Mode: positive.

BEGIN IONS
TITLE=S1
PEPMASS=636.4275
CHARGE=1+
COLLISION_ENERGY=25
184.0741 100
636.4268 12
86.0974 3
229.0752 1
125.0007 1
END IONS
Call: Likely formula C32H62NO9P ([M+H]+, ion C32H63NO9P+). Class: Glycerophospholipids. Elutes at 2.5 min.
Peak assignments: 184.0741 C5H15NO4P+; 636.4268 C32H63NO9P+ (precursor)

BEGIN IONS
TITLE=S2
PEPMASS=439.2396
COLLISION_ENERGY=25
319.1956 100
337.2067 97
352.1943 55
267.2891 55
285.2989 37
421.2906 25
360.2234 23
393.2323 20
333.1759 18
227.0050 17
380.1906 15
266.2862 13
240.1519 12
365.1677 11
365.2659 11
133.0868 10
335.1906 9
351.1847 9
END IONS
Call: By mass alone: 133.0868 C6H13O3+. Tentative formulas, best first: C21H35N4O4S+ (66% of fragment height). Elutes at 2.5 min.

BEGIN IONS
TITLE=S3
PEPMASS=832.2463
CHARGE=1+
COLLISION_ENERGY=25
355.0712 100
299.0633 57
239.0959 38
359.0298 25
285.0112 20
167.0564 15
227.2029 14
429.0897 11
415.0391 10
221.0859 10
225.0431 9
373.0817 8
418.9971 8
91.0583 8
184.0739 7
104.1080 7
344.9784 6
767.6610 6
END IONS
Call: Likely siloxane background ion. Elutes at 2.6 min.

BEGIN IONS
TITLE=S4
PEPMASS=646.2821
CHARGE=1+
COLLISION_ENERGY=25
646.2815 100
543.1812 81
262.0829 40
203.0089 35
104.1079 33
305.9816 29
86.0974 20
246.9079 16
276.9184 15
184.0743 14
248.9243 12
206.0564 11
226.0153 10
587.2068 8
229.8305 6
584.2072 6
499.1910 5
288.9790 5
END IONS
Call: By mass alone: 104.1079 C5H14NO+, 86.0974 C5H12N+. Elutes at 2.9 min.

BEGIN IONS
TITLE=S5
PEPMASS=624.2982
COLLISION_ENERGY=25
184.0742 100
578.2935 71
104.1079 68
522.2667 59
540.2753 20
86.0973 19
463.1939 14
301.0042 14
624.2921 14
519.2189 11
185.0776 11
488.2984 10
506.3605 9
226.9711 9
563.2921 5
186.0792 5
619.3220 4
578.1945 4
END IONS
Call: Precursor loses CH2O2 to 578.2935. By mass alone: 104.1079 C5H14NO+, 86.0973 C5H12N+. Elutes at 2.9 min.

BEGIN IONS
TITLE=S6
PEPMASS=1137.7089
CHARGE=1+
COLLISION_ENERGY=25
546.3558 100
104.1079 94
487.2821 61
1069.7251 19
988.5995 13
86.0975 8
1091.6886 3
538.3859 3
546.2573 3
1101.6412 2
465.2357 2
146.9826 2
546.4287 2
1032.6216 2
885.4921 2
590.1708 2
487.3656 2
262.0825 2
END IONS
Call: By mass alone: 104.1079 C5H14NO+, 86.0975 C5H12N+. Elutes at 2.9 min.

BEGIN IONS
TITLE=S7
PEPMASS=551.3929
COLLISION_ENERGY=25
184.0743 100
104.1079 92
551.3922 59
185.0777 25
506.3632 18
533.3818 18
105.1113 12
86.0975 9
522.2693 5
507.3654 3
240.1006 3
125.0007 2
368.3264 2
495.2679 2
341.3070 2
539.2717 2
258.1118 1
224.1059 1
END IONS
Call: Likely the lipid LPC 20:1 (C28H56NO7P, [M+H]+). The selected precursor is its M+1 isotope peak. Elutes at 3.0 min.

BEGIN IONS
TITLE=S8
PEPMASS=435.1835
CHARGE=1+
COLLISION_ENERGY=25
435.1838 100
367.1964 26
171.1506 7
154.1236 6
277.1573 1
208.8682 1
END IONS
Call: By mass alone: 171.1506 C9H19N2O+. Tentative formulas, best first: C27H23N4O2+ (81% of fragment height). Elutes at 3.0 min.

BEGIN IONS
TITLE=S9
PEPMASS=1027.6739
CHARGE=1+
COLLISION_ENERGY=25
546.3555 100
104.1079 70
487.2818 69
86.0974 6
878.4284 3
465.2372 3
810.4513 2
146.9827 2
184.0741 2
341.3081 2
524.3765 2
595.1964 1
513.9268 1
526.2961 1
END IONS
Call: By mass alone: 104.1079 C5H14NO+, 86.0974 C5H12N+. Elutes at 3.0 min.

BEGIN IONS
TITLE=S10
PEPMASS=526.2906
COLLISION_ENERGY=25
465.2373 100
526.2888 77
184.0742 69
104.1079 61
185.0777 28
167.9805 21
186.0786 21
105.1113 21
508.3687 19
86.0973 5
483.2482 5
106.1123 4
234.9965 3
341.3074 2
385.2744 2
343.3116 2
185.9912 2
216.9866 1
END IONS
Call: By mass alone: 104.1079 C5H14NO+, 86.0973 C5H12N+. The spectrum may be mixed. Elutes at 3.1 min.

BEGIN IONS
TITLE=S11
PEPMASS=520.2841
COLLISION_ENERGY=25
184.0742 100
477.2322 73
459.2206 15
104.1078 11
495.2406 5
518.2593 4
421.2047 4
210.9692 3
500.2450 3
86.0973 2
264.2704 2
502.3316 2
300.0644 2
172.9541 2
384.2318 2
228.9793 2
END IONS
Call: By mass alone: 104.1078 C5H14NO+. Tentative formulas, best first: C20H47N3O8PS+ (81% of fragment height). Elutes at 3.2 min.

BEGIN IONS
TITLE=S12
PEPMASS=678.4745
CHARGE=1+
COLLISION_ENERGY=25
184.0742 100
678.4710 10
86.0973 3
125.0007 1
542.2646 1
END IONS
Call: Best ion formula, uncertain: C35H69NO9P+. Class: Glycerophospholipids. Elutes at 3.2 min.
Peak assignments: 184.0742 C5H15NO4P+; 678.4710 C35H69NO9P+ (precursor)

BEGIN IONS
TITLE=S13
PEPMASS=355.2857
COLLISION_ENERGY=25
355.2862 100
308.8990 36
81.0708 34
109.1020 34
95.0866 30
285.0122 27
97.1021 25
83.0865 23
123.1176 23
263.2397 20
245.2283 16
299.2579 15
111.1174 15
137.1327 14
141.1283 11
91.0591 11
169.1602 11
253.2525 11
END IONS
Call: Ion formula C21H39O4+; adduct and structure open. Elutes at 3.2 min.
Peak assignments: 81.0708 C6H9+; 83.0865 C6H11+; 95.0866 C7H11+; 97.1021 C7H13+; 109.1020 C8H13+; 111.1174 C8H15+; 123.1176 C9H15+; 137.1327 C10H17+; 141.1283 C9H17O+; 169.1602 C11H21O+; 245.2283 C18H29+; 263.2397 C18H31O+; 355.2862 C21H39O4+ (precursor)

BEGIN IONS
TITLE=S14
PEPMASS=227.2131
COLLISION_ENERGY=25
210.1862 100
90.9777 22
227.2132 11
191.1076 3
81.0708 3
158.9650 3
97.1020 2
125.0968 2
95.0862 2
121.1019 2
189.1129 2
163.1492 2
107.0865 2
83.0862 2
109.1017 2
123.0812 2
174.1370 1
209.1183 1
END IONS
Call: Best ion formula, uncertain: C13H27N2O+. The spectrum may be mixed. Elutes at 3.4 min.
Peak assignments: 210.1862 C13H24NO+; 227.2132 C13H27N2O+ (precursor)

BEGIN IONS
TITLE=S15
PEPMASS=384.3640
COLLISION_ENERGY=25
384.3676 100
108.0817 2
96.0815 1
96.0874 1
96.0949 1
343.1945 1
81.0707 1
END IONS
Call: Likely formula C27H45N ([M+H]+, ion C27H46N+). Class: Steroids and steroid derivatives. Elutes at 3.4 min.
Ranked candidates for C27H45N [M+H]+: CC(C)CCCC(C)C1CCC2C3CCC4=CC(=N)CCC4(C)C3CCC12C (in silico) 0.17; something else 0.83
Peak assignments: 81.0707 C6H9+; 96.0815 C6H10N+; 108.0817 C7H10N+; 384.3676 C27H46N+ (precursor)

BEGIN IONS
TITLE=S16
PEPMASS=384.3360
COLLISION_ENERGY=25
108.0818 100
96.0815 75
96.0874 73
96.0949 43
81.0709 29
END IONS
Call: Ion formula C27H43O+; adduct and structure open. The selected precursor is its M+1 isotope peak. The spectrum may be mixed. Elutes at 3.5 min.

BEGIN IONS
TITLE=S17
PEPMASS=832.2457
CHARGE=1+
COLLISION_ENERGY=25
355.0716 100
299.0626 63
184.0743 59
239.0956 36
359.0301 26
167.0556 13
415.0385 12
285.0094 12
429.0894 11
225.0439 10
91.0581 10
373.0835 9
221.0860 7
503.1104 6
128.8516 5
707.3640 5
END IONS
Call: Likely siloxane background ion. Elutes at 3.5 min.

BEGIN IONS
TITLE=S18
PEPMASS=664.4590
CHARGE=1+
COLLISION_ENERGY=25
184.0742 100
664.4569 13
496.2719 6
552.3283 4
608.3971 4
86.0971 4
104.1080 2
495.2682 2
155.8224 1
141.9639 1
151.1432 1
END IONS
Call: Best ion formula, uncertain: C34H67NO9P+. Class: Glycerophospholipids. Elutes at 3.6 min.
Ranked candidates for C34H67NO9P [M]+: CCCCCCCCCCCCCCCC(=O)OCCC(COP(=O)(O)OCC[N+](C)(C)C)OC(=O)CCCCCCCC=O 0.07; something else 0.93
Peak assignments: 184.0742 C5H15NO4P+; 496.2719 C22H43NO9P+; 608.3971 C30H59NO9P+; 664.4569 C34H67NO9P+ (precursor)

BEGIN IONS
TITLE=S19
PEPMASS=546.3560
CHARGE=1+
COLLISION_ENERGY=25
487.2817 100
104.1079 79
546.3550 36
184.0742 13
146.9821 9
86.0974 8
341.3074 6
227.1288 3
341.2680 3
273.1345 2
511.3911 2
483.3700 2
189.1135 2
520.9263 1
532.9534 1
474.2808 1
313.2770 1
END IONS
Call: A weak lead: LPC 18:0, C26H54NO7P, [M+Na]+. Elutes at 3.6 min.
Peak assignments: 86.0974 C5H12N+; 104.1079 C5H14NO+; 146.9821 C2H5NaO4P+; 341.3074 C21H41O3+; 487.2817 C23H45NaO7P+; 546.3550 C26H54NNaO7P+ (precursor)

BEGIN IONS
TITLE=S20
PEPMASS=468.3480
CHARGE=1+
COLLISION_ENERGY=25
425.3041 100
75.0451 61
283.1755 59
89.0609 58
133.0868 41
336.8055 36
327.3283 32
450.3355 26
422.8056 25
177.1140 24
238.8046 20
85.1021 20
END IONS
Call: Ion formula C23H51NO6P+; adduct and structure open. Elutes at 3.8 min.

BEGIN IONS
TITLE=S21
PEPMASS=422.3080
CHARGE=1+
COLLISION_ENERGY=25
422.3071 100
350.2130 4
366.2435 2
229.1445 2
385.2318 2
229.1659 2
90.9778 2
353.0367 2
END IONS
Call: Best ion formula, uncertain: C28H40NO2+. This scan alone may not settle the call. Elutes at 3.8 min.

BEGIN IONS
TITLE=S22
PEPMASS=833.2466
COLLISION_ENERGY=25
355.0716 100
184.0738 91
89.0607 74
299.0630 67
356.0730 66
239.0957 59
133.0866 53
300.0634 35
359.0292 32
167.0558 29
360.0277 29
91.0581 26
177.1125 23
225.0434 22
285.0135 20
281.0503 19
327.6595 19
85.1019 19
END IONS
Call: By mass alone: 89.0607 C4H9O2+, 85.1019 C6H13+. Elutes at 3.8 min.

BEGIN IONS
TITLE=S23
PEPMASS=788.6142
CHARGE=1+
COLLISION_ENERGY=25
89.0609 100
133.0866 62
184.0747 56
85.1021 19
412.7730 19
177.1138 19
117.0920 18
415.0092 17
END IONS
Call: By mass alone: 117.0920 C6H13O2+, 89.0609 C4H9O2+, 85.1021 C6H13+. Elutes at 3.9 min.

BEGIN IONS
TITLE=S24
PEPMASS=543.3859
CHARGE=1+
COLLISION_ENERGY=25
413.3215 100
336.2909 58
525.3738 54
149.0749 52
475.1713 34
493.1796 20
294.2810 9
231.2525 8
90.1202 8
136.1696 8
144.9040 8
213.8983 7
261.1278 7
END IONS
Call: Best ion formula, uncertain: C29H55N2O5S+. The call may need more than this one scan. Elutes at 4.0 min.

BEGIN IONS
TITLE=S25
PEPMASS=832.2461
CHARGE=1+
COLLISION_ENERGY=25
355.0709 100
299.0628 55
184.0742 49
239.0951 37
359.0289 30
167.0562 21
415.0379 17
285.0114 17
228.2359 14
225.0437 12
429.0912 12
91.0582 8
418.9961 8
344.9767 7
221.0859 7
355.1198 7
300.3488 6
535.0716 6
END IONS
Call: Likely siloxane background ion. Elutes at 4.0 min.

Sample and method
Instrument: Thermo Q Exactive Plus Orbitrap
Sample metadata: run type: pooled QC; method: positive mode, reversed phase C18; chromatography: Reversed phase; ACQUITY UPLC CSH C18 (100 x 2.1mm,1.7um); material: Liver
Project: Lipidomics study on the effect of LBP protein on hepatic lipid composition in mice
